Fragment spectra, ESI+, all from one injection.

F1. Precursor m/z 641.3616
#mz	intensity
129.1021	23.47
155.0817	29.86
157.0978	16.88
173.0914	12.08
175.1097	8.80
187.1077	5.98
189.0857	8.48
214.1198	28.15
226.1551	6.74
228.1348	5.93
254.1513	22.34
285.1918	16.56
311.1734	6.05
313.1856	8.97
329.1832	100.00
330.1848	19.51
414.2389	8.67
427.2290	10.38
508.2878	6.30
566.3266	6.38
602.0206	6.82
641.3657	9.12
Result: Tentatively CC(C)C(NC(=O)CN)C(=O)NCC(=O)NC(C(=O)N1CCCC1C(=O)NCC(=O)NC(C(=O)NCC(=O)O)C(C)C)C(C)C or a related isomer (C28H48N8O9, [M+H]+). Class: Polypeptides. Estimated probability 0.57. tR 3.0 min.
Candidates for C28H48N8O9 [M+H]+, with the chance of each: CC(C)C(NC(=O)CN)C(=O)NCC(=O)NC(C(=O)N1CCCC1C(=O)NCC(=O)NC(C(=O)NCC(=O)O)C(C)C)C(C)C: 0.57 | none of these: 0.43
Annotated peaks: 641.3657: C28H49N8O9+ (precursor) | 508.2878: C23H38N7O6+ | 427.2290: C18H31N6O6+ | 414.2389: C23H32N3O4+ | 313.1856: C13H29O8+ | 311.1734: C15H19N8+ | 285.1918: C13H25N4O3+ | 254.1513: C14H22O4+• | 228.1348: C10H18N3O3+ | 226.1551: C11H20N3O2+ | 187.1077: C8H15N2O3+ | 173.0914: C7H13N2O3+ | 157.0978: C7H13N2O2+ | 155.0817: C7H11N2O2+ | 129.1021: C6H13N2O+

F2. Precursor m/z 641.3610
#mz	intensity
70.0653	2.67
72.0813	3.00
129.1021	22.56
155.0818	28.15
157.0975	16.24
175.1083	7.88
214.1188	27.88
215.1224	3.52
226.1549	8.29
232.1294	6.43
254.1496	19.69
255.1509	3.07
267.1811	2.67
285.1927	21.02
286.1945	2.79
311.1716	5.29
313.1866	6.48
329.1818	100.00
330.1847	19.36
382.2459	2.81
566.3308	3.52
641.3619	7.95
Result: Tentatively CC(C)C(NC(=O)CN)C(=O)NCC(=O)NC(C(=O)N1CCCC1C(=O)NCC(=O)NC(C(=O)NCC(=O)O)C(C)C)C(C)C or a related isomer (C28H48N8O9, [M+H]+). Class: Polypeptides. Estimated probability 0.60. tR 3.0 min.
Candidates for C28H48N8O9 [M+H]+, with the chance of each: CC(C)C(NC(=O)CN)C(=O)NCC(=O)NC(C(=O)N1CCCC1C(=O)NCC(=O)NC(C(=O)NCC(=O)O)C(C)C)C(C)C: 0.60 | none of these: 0.40
Annotated peaks: 641.3619: C28H49N8O9+ (precursor) | 311.1716: C14H23N4O4+ | 285.1927: C13H25N4O3+ | 254.1496: C12H20N3O3+ | 232.1294: C9H18N3O4+ | 226.1549: C11H20N3O2+ | 214.1188: C9H16N3O3+ | 175.1083: C7H15N2O3+ | 157.0975: C7H13N2O2+ | 155.0818: C7H11N2O2+ | 129.1021: C6H13N2O+

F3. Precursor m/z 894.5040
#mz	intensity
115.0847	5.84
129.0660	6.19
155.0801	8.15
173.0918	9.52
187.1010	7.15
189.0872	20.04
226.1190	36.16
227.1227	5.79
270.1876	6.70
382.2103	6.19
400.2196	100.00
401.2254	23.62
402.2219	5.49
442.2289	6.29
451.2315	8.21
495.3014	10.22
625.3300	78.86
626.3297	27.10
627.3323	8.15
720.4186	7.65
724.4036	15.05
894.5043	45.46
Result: Fragments with one fitting formula: 173.0918 C7H13N2O3+, 129.0660 C5H9N2O2+. tR 3.1 min.

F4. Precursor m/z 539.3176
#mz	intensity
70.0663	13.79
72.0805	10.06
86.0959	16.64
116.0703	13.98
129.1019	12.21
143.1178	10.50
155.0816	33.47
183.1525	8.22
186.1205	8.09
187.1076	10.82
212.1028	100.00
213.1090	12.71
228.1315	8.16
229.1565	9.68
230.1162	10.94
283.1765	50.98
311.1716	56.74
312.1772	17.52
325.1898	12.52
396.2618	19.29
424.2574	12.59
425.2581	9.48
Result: Best ion formula, uncertain: C25H43N6O7+. Estimated probability 0.69. tR 3.1 min.
Annotated peaks: 396.2618: C19H34N5O4+ | 325.1898: C17H27NO5+• | 311.1716: C14H23N4O4+ | 283.1765: C13H23N4O3+ | 230.1162: C12H14N4O+• | 212.1028: C9H14N3O3+ | 187.1076: C8H15N2O3+ | 155.0816: C7H11N2O2+ | 143.1178: C7H15N2O+ | 129.1019: C6H13N2O+ | 116.0703: C5H10NO2+ | 86.0959: C5H12N+ | 72.0805: C4H10N+

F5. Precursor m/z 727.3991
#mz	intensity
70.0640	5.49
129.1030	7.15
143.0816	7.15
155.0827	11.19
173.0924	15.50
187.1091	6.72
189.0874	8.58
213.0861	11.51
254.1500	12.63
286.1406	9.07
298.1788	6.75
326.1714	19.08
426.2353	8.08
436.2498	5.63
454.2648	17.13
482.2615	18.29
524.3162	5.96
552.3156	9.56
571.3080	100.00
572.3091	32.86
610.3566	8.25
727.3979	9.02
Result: Fragments with one fitting formula: 173.0924 C7H13N2O3+, 143.0816 C6H11N2O2+. tR 3.2 min.

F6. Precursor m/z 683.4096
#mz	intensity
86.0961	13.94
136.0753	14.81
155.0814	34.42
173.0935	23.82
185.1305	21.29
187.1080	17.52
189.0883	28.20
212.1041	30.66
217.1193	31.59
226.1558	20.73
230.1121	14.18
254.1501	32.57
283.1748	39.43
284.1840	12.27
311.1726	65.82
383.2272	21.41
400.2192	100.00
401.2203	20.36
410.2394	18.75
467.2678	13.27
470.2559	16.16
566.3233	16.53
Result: Fragments with one fitting formula: 155.0814 C7H11N2O2+, 86.0961 C5H12N+. tR 3.2 min.

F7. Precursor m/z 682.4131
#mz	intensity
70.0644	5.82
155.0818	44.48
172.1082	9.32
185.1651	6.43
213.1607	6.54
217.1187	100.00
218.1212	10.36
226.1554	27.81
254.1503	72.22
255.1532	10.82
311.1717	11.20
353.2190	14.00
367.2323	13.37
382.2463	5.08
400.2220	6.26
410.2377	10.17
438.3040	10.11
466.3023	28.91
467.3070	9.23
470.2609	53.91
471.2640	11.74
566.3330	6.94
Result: Best ion formula, uncertain: C32H56N7O9+. Estimated probability 0.58. tR 3.2 min.
Annotated peaks: 470.2609: C21H36N5O7+ | 438.3040: C17H40N7O6+ | 367.2323: C17H35O8+ | 353.2190: C17H29N4O4+ | 311.1717: C14H23N4O4+ | 254.1503: C12H20N3O3+ | 226.1554: C11H20N3O2+ | 217.1187: C9H17N2O4+ | 213.1607: C11H21N2O2+ | 185.1651: C10H21N2O+ | 172.1082: C7H14N3O2+ | 155.0818: C7H11N2O2+ | 70.0644: C4H8N+

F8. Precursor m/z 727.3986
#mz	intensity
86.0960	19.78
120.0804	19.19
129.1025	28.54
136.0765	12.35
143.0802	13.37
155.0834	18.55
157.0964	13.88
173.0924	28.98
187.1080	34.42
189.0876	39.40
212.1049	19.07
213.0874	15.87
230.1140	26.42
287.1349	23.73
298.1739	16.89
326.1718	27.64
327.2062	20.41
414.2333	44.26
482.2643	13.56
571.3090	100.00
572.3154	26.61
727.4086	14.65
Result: Fragments with one fitting formula: 173.0924 C7H13N2O3+, 129.1025 C6H13N2O+, 120.0804 C8H10N+, 86.0960 C5H12N+. Commonly read as 120.0804 (phenylalanine immonium), 86.0960 (leucine or isoleucine immonium), though other structures fit. tR 3.2 min.

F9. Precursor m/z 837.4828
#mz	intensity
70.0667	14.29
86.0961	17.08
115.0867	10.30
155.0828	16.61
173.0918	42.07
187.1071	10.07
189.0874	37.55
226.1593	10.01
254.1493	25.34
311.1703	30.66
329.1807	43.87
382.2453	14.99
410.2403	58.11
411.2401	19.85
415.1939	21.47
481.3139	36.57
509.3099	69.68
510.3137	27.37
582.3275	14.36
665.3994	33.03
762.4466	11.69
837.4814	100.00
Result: Likely formula C38H64N10O11 ([M+H]+, ion C38H65N10O11+). Class: Polypeptides. Estimated probability 0.90. tR 3.3 min.
Candidates for C38H64N10O11 [M+H]+, with the chance of each: CC(C)C(N)C(=O)N1CCCC1C(=O)NCC(=O)NC(C(=O)NCC(=O)NC(C(=O)N1CCCC1C(=O)NCC(=O)NC(C(=O)NCC(=O)O)C(C)C)C(C)C)C(C)C: 0.46 | none of these: 0.54
Annotated peaks: 837.4814: C38H65N10O11+ (precursor) | 411.2401: C23H31N4O3+ | 311.1703: C13H27O8+ | 254.1493: C12H20N3O3+ | 226.1593: C16H20N+ | 189.0874: C7H13N2O4+ | 187.1071: C8H15N2O3+ | 173.0918: C7H13N2O3+ | 115.0867: C5H11N2O+ | 86.0961: C5H12N+

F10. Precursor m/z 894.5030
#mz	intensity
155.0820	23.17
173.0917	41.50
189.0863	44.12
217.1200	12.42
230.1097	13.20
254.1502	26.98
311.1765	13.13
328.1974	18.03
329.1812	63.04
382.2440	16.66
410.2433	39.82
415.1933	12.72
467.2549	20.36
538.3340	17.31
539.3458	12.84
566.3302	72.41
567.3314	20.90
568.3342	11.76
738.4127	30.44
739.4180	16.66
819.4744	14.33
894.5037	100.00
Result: Fragments with one fitting formula: 173.0917 C7H13N2O3+, 155.0820 C7H11N2O2+. tR 3.4 min.

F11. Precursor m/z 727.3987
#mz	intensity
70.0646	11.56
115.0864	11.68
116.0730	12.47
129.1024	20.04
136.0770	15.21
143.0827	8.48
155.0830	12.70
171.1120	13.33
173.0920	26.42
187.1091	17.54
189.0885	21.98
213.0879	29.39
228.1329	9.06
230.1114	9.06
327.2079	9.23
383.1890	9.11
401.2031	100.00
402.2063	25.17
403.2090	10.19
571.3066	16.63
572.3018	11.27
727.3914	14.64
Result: Fragments with one fitting formula: 173.0920 C7H13N2O3+, 129.1024 C6H13N2O+, 115.0864 C5H11N2O+, 70.0646 C4H8N+. tR 3.4 min.

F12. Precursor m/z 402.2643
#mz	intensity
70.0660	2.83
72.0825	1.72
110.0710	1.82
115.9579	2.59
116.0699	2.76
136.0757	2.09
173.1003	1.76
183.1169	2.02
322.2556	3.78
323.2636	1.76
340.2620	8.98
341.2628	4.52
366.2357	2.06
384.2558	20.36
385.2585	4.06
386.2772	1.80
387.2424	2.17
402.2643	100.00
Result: Best ion formula, uncertain: C24H36NO4+. A better scan would help confirm this. tR 3.4 min.

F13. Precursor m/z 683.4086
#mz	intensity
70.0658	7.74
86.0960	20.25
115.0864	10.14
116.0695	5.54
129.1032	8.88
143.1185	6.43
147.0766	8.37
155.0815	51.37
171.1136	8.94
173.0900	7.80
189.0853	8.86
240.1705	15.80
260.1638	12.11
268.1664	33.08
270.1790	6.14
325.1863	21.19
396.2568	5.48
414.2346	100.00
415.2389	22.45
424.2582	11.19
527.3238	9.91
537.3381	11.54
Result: Likely formula C31H54N8O9 ([M+H]+, ion C31H55N8O9+). Class: Polypeptides. Estimated probability 0.85. tR 3.5 min.
Annotated peaks: 424.2582: C22H36N2O6+• | 414.2346: C18H32N5O6+ | 396.2568: C14H34N7O6+ | 268.1664: C13H22N3O3+ | 240.1705: C12H22N3O2+ | 171.1136: C8H15N2O2+ | 155.0815: C7H11N2O2+ | 147.0766: C5H11N2O3+ | 143.1185: C7H15N2O+ | 129.1032: C6H13N2O+ | 115.0864: C5H11N2O+ | 86.0960: C5H12N+ | 70.0658: C4H8N+

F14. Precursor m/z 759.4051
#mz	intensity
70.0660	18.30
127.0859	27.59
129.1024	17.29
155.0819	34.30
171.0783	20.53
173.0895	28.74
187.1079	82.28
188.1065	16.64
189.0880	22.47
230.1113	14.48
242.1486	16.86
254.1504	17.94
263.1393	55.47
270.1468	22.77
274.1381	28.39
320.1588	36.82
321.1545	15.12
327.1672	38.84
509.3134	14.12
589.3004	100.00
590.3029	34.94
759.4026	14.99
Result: Likely formula C36H54N8O10 ([M+H]+, ion C36H55N8O10+). A better scan would help confirm this. Estimated probability 0.74. tR 3.6 min.
Annotated peaks: 759.4026: C36H55N8O10+ (precursor) | 509.3134: C29H41N4O4+ | 321.1545: C14H25O8+ | 274.1381: C9H18N6O4+• | 270.1468: C13H16N7+ | 263.1393: C14H19N2O3+ | 254.1504: C12H20N3O3+ | 242.1486: C9H18N6O2+• | 188.1065: C12H14NO+ | 187.1079: C8H15N2O3+ | 171.0783: C10H9N3+• | 155.0819: C7H11N2O2+ | 129.1024: C6H13N2O+ | 127.0859: C6H11N2O+ | 70.0660: C4H8N+

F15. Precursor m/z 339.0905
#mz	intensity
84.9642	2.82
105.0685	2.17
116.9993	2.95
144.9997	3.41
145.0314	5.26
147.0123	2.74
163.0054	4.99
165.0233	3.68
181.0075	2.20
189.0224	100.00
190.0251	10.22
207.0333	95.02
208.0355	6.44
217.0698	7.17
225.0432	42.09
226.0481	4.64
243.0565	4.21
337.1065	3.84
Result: Likely siloxane background ion. Estimated probability 0.95. tR 3.9 min.

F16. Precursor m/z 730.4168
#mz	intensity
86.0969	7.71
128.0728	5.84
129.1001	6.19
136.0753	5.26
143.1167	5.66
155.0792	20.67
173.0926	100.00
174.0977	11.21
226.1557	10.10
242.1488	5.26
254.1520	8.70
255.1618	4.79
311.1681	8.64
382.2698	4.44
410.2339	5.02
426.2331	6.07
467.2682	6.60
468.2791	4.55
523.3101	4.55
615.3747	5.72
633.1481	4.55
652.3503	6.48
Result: Fragments with one fitting formula: 173.0926 C7H13N2O3+, 86.0969 C5H12N+. tR 3.9 min.

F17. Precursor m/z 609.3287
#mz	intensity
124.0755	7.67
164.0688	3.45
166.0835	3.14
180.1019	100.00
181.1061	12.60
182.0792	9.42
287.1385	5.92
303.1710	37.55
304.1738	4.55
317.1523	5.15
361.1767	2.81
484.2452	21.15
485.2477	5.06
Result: Likely formula C33H44N4O7 ([M+H]+, ion C33H45N4O7+). Estimated probability 0.87. tR 4.5 min.
Candidates for C33H44N4O7 [M+H]+, with the chance of each: CCC1=C(C)C(Cc2[nH]c(Cc3[nH]c(CC4NC(=O)C(C)=C4CCO)c(C)c3CCC(=O)O)c(CCC(=O)O)c2C)NC1=O: 0.30 | CC=C1C(=O)NC(Cc2[nH]c(Cc3[nH]c(=CC4NC(=O)C(C)C4CC)c(=CO)c3CCC(=O)O)c(CCC(=O)O)c2C)C1C: 0.04 | CCC1C(=O)NC(Cc2[nH]c(Cc3[nH]c(C=C4NC(=O)C(C)C4CC)c(C)c3CCC(=O)O)c(CCC(=O)O)c2C)C1=CO: 0.04 | none of these: 0.62
Annotated peaks: 484.2452: C26H34N3O6+ | 303.1710: C17H23N2O3+ | 287.1385: C16H19N2O3+ | 180.1019: C10H14NO2+ | 124.0755: C7H10NO+

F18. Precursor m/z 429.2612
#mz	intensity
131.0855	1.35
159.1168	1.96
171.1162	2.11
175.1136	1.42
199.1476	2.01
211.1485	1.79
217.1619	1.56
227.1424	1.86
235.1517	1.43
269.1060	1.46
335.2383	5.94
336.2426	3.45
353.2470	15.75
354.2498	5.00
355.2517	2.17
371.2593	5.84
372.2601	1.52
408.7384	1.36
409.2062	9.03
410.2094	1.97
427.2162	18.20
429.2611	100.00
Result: Ion formula C24H38NaO5+; adduct and structure open. Class: Steroids and steroid derivatives. Estimated probability 1.00. tR 4.9 min.
Annotated peaks: 429.2611: C24H38NaO5+ (precursor) | 371.2593: C24H35O3+ (H3NaO2 lost) | 353.2470: C24H33O2+ (H5NaO3 lost) | 336.2426: C22H33NaO+• | 335.2383: C24H31O+ (H7NaO4 lost) | 227.1424: C16H19O+ | 211.1485: C16H19+ | 199.1476: C15H19+ | 171.1162: C13H15+ | 159.1168: C12H15+ | 131.0855: C10H11+

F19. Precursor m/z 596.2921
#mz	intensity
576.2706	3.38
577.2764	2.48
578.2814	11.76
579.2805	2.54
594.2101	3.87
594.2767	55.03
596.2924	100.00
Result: Neutral losses: H2O to 578.2814. Ranked ion formulas (unconfirmed): C26H46NO14+ (61% of fragment height); C37H43NO4P+ (70% of fragment height). Top candidate: [M+H]+ of C26H45NO14. tR 5.1 min.

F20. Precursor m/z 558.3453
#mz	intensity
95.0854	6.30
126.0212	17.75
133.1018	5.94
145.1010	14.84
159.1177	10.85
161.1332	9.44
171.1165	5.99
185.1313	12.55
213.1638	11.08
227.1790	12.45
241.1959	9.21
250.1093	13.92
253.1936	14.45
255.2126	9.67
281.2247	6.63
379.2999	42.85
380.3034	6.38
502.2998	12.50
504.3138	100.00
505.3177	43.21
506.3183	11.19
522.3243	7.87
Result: Likely formula C29H51NO7S ([M+H]+, ion C29H52NO7S+). Estimated probability 0.90. tR 5.1 min.
Candidates for C29H51NO7S [M+H]+, with the chance of each: CC(CCCC(C)C1CCC2C3C(O)CC4CC(O)CCC4(C)C3CC(O)C12C)C(=O)NCCS(=O)(=O)O: 0.44 | none of these: 0.56
Annotated peaks: 522.3243: C29H48NO5S+ (2 H2O lost) | 504.3138: C29H46NO4S+ (3 H2O lost) | 379.2999: C27H39O+ | 241.1959: C18H25+ | 227.1790: C17H23+ | 213.1638: C16H21+ | 171.1165: C13H15+ | 161.1332: C12H17+ | 159.1177: C12H15+ | 145.1010: C11H13+ | 133.1018: C10H13+ | 126.0212: C2H8NO3S+ | 95.0854: C7H11+

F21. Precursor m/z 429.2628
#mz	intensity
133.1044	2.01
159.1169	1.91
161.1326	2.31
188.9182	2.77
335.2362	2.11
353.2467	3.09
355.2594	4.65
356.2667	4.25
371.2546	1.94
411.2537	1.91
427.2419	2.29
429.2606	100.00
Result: Best ion formula, uncertain: C24H38NaO5+. A better scan would help confirm this. tR 5.1 min.

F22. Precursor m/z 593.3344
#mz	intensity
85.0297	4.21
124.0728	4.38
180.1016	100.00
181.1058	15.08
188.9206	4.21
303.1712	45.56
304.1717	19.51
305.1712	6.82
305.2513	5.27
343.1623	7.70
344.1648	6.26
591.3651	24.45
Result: Tentatively Urobilinogen, CCC1=C(C)C(Cc2[nH]c(Cc3[nH]c(CC4NC(=O)C(C)=C4CC)c(C)c3CCC(=O)O)c(CCC(=O)O)c2C)NC1=O (C33H44N4O6, [M+H]+). Estimated probability 0.62. tR 5.3 min.
Candidates for C33H44N4O6 [M+H]+, with the chance of each: Urobilinogen, CCC1=C(C)C(Cc2[nH]c(Cc3[nH]c(CC4NC(=O)C(C)=C4CC)c(C)c3CCC(=O)O)c(CCC(=O)O)c2C)NC1=O: 0.62 | CCC1=C(C)C(Cc2[nH]c(Cc3[nH]c(CC4NC(=O)C(CC)=C4C)c(C)c3CCC(=O)O)c(CCC(=O)O)c2C)NC1=O: 0.06 | none of these: 0.32
Annotated peaks: 344.1648: C23H22NO2+ | 343.1623: C14H23N4O6+ | 305.1712: C13H25N2O6+ | 303.1712: C17H23N2O3+ | 180.1016: C10H14NO2+

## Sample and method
Source: Acinonyx jubatus
Acquired on: maXis
Treatment: diet transition phase 2
Method: C18 UHPLC, maXis Q-TOF, positive mode
Material: feces
Extract: 50% methanol
Title: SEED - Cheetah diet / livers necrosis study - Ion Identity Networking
